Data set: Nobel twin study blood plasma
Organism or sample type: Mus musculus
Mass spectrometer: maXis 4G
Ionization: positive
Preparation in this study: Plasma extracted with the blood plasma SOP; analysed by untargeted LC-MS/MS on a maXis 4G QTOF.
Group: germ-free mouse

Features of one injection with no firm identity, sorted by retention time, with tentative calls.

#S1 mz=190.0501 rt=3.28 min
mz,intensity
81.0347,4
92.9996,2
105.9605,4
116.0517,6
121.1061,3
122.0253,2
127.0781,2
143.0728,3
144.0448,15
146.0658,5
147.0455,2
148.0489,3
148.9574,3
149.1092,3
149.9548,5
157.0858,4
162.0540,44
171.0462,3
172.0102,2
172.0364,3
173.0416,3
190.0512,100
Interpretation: Ion C10H8NO3+, likely [M+H]+ of C10H7NO3; structure open.

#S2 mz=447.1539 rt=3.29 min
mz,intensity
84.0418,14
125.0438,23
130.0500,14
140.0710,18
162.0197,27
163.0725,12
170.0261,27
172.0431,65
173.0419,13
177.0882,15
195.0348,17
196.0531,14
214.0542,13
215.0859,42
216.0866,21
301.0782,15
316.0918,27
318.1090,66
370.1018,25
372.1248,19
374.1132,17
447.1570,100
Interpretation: Best ion formula, uncertain: C17H27N4O8S+. A better scan would help confirm this.
Structure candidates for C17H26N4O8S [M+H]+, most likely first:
CCCN1C(=O)CC(SCC(NC(=O)CCC(N)C(=O)O)C(=O)NCC(=O)O)C1=O (in silico), p=0.08
NC(CCC(=O)NC(CSCC(=O)C(=O)N1CCCC1)C(=O)NCC(=O)O)C(=O)O, p=0.06
CN(C(=O)O)C(=O)C(CSCC(=O)C(=O)N1CCCC1)NC(=O)CCC(N)C(=O)O, p=0.03
none of these, p=0.83
Annotated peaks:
447.1570 = C17H27N4O8S+ (precursor)
372.1248 = C15H22N3O6S+
318.1090 = C15H16N3O5+
316.0918 = C12H16N2O8+•
214.0542 = C9H12NO3S+
195.0348 = C7H7N4OS+
177.0882 = C6H13N2O4+
173.0419 = C2H9N2O7+
172.0431 = C7H10NO2S+
163.0725 = C5H11N2O4+
140.0710 = C7H10NO2+
130.0500 = C5H8NO3+

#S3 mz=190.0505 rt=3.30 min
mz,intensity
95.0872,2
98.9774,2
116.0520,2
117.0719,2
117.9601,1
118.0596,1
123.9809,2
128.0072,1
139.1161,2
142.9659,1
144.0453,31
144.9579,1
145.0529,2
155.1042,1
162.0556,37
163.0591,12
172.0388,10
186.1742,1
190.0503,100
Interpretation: [M+H]+ of C10H7NO3; best candidate, uncertain: Kynurenic acid, O=C(O)c1cc(=O)c2ccccc2[nH]1. A better scan would help confirm this.
Structure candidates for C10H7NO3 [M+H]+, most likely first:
Kynurenic acid, O=C(O)c1cc(=O)c2ccccc2[nH]1, p=0.54
8-hydroxy-2-quinolinecarboxylic acid, O=C(O)c1ccc2cccc(O)c2n1, p=0.10
none of these, p=0.36
Annotated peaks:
190.0503 = C10H8NO3+ (precursor)
162.0556 = C9H8NO2+
144.0453 = C9H6NO+

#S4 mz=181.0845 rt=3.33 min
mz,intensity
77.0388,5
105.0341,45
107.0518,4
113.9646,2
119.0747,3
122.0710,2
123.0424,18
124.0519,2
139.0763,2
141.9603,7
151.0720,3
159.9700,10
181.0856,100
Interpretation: Reads as inorganic or metal-containing ion. A better scan would help confirm this.

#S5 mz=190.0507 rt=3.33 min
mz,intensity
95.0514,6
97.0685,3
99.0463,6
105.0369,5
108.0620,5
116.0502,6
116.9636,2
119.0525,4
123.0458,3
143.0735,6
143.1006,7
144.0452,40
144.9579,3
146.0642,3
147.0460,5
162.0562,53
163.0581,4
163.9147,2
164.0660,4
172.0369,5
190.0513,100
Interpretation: Ion C10H8NO3+, likely [M+H]+ of C10H7NO3; structure open. A better scan would help confirm this.
Structure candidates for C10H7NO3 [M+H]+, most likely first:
8-hydroxy-2-quinolinecarboxylic acid, O=C(O)c1ccc2cccc(O)c2n1, p=0.12
Kynurenic acid, O=C(O)c1cc(=O)c2ccccc2[nH]1, p=0.09
2-oxoquinolizine-3-carboxylic acid, O=C(O)c1cn2ccccc2cc1=O, p=0.03
none of these, p=0.76
Annotated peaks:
190.0513 = C10H8NO3+ (precursor)
162.0562 = C9H8NO2+
144.0452 = C9H6NO+
116.0502 = C8H6N+

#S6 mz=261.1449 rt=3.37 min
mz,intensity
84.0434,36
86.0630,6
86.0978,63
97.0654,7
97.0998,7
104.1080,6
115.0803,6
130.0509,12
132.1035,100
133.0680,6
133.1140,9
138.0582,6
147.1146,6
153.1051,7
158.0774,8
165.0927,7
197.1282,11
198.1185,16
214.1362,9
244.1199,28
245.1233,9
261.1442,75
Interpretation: Precursor loses NH3 to 244.1199, C5H7NO3 to 132.1035. Fragments with one fitting formula: 132.1035 C6H14NO2+, 130.0509 C5H8NO3+, 104.1080 C5H14NO+, 97.0654 C6H9O+, 86.0978 C5H12N+. Commonly read as 86.0978 (leucine or isoleucine immonium), though other structures fit.

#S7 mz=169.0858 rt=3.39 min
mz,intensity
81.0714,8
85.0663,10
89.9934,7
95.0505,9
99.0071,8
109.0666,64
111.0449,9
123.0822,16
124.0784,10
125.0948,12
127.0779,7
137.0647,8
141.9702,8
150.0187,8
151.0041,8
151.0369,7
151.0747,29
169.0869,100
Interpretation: Ion C9H13O3+, likely [M+H]+ of C9H12O3; structure open.

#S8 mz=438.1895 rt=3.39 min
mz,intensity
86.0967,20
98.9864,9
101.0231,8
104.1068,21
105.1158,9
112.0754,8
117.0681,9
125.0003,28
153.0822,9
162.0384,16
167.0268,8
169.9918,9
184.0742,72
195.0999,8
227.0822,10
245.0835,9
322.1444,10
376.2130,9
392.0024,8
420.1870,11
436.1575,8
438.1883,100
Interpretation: Fragments with one fitting formula: 104.1068 C5H14NO+, 101.0231 C4H5O3+, 86.0967 C5H12N+. Commonly read as 104.1068 (choline), though other structures fit.

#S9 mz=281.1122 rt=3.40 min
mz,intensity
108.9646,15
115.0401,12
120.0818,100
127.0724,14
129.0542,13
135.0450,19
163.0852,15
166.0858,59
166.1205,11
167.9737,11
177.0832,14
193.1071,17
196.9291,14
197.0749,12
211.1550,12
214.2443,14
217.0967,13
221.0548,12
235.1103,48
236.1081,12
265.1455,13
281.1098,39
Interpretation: Best ion formula, uncertain: C13H17N2O5+.

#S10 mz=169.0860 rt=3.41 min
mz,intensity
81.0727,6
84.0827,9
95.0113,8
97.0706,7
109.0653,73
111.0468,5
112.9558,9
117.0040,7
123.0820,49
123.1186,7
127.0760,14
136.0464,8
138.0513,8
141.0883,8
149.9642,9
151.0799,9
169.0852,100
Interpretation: Precursor loses C2H2O to 127.0760, CH2O2 to 123.0820, C2H4O2 to 109.0653. Fragments with one fitting formula: 123.0820 C8H11O+.

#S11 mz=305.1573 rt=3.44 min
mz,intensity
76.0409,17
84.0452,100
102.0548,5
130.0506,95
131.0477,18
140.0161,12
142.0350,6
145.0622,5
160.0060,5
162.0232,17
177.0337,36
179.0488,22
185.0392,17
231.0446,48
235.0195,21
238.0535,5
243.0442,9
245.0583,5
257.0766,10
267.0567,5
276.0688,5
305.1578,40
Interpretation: Best ion formula, uncertain: C12H26NaO7+. This ion alone may not settle the call. Much of the strong signal is not assigned to this ion.

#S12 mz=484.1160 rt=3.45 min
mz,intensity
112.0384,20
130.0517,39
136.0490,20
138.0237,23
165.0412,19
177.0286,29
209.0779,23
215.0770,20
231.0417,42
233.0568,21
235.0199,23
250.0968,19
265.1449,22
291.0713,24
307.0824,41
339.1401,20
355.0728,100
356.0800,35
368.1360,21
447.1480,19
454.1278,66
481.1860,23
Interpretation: Not annotated.

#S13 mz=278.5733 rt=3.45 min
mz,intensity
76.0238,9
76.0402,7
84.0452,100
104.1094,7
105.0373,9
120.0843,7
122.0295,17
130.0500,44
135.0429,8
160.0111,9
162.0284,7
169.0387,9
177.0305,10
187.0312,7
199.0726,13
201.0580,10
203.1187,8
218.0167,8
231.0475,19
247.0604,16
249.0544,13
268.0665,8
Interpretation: Fragments with one fitting formula: 76.0402 C2H6NO2+.

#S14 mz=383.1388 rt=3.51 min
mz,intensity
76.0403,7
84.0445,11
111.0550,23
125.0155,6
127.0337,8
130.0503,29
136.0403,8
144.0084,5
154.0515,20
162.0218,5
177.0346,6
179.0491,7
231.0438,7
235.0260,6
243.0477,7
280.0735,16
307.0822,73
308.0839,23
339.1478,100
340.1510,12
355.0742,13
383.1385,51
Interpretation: Fragments with one fitting formula: 154.0515 C7H8NO3+, 130.0503 C5H8NO3+, 111.0550 C5H7N2O+, 84.0445 C4H6NO+, 76.0403 C2H6NO2+.

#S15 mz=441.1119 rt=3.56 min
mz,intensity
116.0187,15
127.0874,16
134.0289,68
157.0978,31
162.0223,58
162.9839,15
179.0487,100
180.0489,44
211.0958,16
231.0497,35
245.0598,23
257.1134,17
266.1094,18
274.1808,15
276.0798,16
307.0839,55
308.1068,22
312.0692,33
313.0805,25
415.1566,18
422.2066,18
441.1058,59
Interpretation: Fragments with one fitting formula: 127.0874 C6H11N2O+.
